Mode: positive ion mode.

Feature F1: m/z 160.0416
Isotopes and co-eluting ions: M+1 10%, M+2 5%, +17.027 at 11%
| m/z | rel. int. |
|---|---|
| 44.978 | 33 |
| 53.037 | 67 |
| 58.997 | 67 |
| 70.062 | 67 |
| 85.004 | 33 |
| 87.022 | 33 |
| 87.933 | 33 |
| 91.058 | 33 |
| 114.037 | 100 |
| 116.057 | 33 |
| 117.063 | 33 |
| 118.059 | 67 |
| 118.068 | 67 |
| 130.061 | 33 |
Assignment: Tentative composition C6H10NO2S+. Some main peaks are unassigned, so the spectrum may be mixed. Eluted at 152 s.

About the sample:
Species: Homo sapiens
Acquired on: ABI Sciex 6600 TripleTOF
Study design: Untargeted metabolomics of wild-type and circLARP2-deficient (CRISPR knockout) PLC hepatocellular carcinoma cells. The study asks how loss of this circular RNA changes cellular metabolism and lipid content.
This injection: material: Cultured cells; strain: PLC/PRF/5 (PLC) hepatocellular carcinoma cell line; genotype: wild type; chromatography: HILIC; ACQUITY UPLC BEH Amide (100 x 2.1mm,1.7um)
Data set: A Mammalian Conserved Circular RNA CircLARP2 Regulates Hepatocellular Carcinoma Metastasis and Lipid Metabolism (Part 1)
